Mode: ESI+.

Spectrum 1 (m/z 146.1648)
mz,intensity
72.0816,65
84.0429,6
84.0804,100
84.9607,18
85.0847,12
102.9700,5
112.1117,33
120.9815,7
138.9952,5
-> No confident match or formula. It comes off at 0.2 min.

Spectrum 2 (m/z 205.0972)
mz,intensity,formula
91.0548,9,
115.0537,17,C9H7+ (C2H6N2O2 lost)
116.0524,3,
117.0579,13,
118.0650,100,C8H8N+ (C3H5NO2 lost)
119.0682,7,
130.0652,18,
132.0800,32,C9H10N+ (C2H3NO2 lost)
142.0637,27,C10H8N+ (CH5NO2 lost)
143.0723,59,C10H9N+•
144.0797,50,C10H10N+ (CH3NO2 lost)
145.0818,4,
146.0601,98,
147.0641,8,
155.0611,3,
159.0923,18,
170.0602,22,
188.0707,12,
-> Ion C11H13N2O2+, likely [M+H]+ of C11H12N2O2; structure open. Estimated probability 0.81. It comes off at 1.0 min.
Candidates for C11H12N2O2 [M+H]+, with the chance of each: 0.22 Tryptophan, NC(Cc1c[nH]c2ccccc12)C(=O)O; 0.78 not listed

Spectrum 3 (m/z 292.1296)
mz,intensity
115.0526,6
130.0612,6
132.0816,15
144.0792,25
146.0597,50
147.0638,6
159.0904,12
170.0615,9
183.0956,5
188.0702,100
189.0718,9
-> Small ions: 159.0904 C10H11N2+, 144.0792 C10H10N+, 115.0526 C9H7+. It comes off at 1.6 min.

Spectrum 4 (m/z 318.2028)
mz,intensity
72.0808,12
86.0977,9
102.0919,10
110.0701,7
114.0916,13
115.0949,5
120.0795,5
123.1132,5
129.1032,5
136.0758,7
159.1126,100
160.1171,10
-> Small ions: 120.0795 C8H10N+, 110.0701 C5H8N3+, 72.0808 C4H10N+. It comes off at 2.5 min.

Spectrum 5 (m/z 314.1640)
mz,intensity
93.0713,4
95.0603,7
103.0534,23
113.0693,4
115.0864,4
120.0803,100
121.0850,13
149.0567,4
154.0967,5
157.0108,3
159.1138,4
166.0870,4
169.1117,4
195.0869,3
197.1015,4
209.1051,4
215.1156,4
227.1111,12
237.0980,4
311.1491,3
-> Small ions: 120.0803 C8H10N+, 103.0534 C8H7+, 95.0603 C5H7N2+. Commonly read as 120.0803 (phenylalanine immonium), though other structures fit. It comes off at 2.5 min.

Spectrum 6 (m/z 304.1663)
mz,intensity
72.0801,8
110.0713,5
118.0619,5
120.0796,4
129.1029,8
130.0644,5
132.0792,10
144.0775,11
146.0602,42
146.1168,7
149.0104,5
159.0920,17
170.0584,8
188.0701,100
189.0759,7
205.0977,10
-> Small ions: 146.1168 C7H16NO2+, 132.0792 C9H10N+, 130.0644 C9H8N+, 72.0801 C4H10N+. It comes off at 2.6 min.

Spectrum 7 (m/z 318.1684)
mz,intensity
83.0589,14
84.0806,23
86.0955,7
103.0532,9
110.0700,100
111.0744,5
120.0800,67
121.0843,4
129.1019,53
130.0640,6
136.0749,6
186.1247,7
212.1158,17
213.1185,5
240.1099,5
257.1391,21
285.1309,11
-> Tentative composition C18H24NO4+. Another ion of the same compound would help confirm this. Much of the strong signal is not assigned to this ion. It comes off at 2.7 min.

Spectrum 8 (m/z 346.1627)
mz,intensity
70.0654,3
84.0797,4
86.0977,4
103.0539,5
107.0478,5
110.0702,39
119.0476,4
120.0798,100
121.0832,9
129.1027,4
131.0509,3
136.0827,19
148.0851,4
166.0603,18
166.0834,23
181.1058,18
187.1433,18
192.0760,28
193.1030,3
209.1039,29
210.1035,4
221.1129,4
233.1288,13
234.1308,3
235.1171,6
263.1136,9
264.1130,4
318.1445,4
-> Small ions: 120.0798 C8H10N+, 110.0702 C5H8N3+, 103.0539 C8H7+. Commonly read as 120.0798 (phenylalanine immonium), 110.0702 (histidine immonium), though other structures fit. It comes off at 2.9 min.

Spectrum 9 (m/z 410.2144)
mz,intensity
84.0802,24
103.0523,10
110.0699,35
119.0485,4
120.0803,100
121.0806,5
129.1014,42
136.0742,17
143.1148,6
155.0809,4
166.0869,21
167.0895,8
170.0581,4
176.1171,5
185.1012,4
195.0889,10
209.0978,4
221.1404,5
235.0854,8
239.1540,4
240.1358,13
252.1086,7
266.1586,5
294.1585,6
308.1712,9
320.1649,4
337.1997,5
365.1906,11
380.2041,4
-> Small ions: 129.1014 C6H13N2O+, 120.0803 C8H10N+, 110.0699 C5H8N3+, 84.0802 C5H10N+. Commonly read as 120.0803 (phenylalanine immonium), 110.0699 (histidine immonium), 84.0802 (lysine or pipecolate immonium), though other structures fit. It comes off at 3.0 min.

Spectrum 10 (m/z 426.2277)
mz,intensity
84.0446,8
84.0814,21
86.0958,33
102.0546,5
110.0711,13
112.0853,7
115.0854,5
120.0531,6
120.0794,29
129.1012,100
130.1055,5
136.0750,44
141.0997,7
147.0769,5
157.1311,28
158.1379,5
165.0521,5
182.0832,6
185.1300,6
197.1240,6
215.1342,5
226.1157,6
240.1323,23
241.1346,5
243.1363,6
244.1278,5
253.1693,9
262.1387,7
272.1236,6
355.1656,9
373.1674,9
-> Small ions: 136.0750 C8H10NO+, 129.1012 C6H13N2O+, 120.0794 C8H10N+, 112.0853 C5H10N3+, 102.0546 C4H8NO2+, 86.0958 C5H12N+, 84.0446 C4H6NO+. Commonly read as 136.0750 (tyrosine immonium), 120.0794 (phenylalanine immonium), 86.0958 (leucine or isoleucine immonium), though other structures fit. It comes off at 3.0 min.

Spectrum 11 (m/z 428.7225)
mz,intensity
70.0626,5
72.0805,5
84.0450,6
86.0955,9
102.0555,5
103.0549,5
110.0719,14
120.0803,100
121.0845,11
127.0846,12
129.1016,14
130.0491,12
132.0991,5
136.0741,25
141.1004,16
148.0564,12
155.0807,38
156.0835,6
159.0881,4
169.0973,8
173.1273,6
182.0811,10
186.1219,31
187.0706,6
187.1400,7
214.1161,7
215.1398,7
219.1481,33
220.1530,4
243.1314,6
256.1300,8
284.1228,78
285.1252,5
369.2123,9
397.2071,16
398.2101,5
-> Small ions: 173.1273 C8H17N2O2+, 130.0491 C5H8NO3+, 129.1016 C6H13N2O+, 120.0803 C8H10N+, 86.0955 C5H12N+, 72.0805 C4H10N+. Commonly read as 120.0803 (phenylalanine immonium), though other structures fit. It comes off at 3.1 min.

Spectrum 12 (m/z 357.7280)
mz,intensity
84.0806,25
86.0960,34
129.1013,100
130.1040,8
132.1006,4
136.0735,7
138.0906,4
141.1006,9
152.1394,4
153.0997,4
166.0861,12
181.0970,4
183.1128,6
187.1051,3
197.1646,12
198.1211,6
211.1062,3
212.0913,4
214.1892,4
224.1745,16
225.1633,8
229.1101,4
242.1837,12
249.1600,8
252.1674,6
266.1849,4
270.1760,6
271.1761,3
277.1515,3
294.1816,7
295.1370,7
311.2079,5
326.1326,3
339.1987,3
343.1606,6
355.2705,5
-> Small ions: 129.1013 C6H13N2O+, 86.0960 C5H12N+, 84.0806 C5H10N+. Commonly read as 86.0960 (leucine or isoleucine immonium), 84.0806 (lysine or pipecolate immonium), though other structures fit. It comes off at 3.1 min.

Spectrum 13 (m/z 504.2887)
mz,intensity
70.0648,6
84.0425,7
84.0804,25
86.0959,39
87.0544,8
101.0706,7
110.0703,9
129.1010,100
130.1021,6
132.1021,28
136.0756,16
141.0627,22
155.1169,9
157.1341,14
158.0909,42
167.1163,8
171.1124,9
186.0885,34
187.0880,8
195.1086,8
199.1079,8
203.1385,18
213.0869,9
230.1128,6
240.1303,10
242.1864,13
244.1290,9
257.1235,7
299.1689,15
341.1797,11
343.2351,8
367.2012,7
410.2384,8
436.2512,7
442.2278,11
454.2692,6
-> Small ions: 158.0909 C6H12N3O2+, 155.1169 C8H15N2O+, 110.0703 C5H8N3+, 101.0706 C4H9N2O+, 87.0544 C3H7N2O+, 86.0959 C5H12N+, 84.0804 C5H10N+, 70.0648 C4H8N+. Commonly read as 86.0959 (leucine or isoleucine immonium), 84.0804 (lysine or pipecolate immonium), though other structures fit. It comes off at 3.1 min.

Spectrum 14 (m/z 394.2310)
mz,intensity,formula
84.0812,9,
86.0952,6,C5H12N+
110.0727,8,
119.0465,7,
120.0780,6,
129.1008,18,C6H13N2O+
130.0644,6,C9H8N+
136.0745,100,C8H10NO+
137.0792,10,
170.0602,6,
182.0789,3,
235.1429,22,C13H19N2O2+ (C7H13NO3 lost)
236.1476,6,
241.1303,5,
-> Ion C20H32N3O5+, likely [M+H]+ of C20H31N3O5; structure open. Estimated probability 0.96. It comes off at 3.1 min.
Candidates for C20H31N3O5 [M+H]+, with the chance of each: 0.08 Tyr-Val-Ile, CCC(C)C(NC(=O)C(NC(=O)C(N)Cc1ccc(O)cc1)C(C)C)C(=O)O; 0.07 Tyr-Val-Leu, CC(C)CC(NC(=O)C(NC(=O)C(N)Cc1ccc(O)cc1)C(C)C)C(=O)O; 0.85 not listed

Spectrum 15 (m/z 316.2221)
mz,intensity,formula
84.0799,7,C5H10N+
86.0957,100,C5H12N+
87.0972,9,
120.0815,7,
129.1017,11,C6H13N2O+ (C9H17NO3 lost)
130.0647,12,C9H8N+ (C6H22N2O4 lost)
132.1019,50,C6H14NO2+ (C9H16N2O2 lost)
144.0798,4,
146.0587,13,C9H8NO+ (C6H22N2O3 lost)
149.0610,4,
157.1320,31,C8H17N2O+ (C7H13NO3 lost)
159.0894,20,
170.0611,5,
185.1290,12,
188.0695,29,
203.1363,23,
-> Tentative composition C15H30N3O4+. This scan alone may not settle the call. Estimated probability 0.68. It comes off at 3.2 min.

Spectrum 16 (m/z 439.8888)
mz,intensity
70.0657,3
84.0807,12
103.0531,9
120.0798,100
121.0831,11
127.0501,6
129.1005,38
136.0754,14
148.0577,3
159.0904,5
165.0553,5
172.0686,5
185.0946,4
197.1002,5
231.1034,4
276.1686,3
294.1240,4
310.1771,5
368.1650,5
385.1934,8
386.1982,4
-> Small ions: 159.0904 C10H11N2+, 136.0754 C8H10NO+, 120.0798 C8H10N+, 103.0531 C8H7+, 84.0807 C5H10N+. Commonly read as 120.0798 (phenylalanine immonium), though other structures fit. It comes off at 3.2 min.

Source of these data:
Species: Mus musculus
Mass spectrometer: impact
Sample: method: C18 RP-UHPLC, Bruker Maxis Impact, positive mode LC-MS/MS
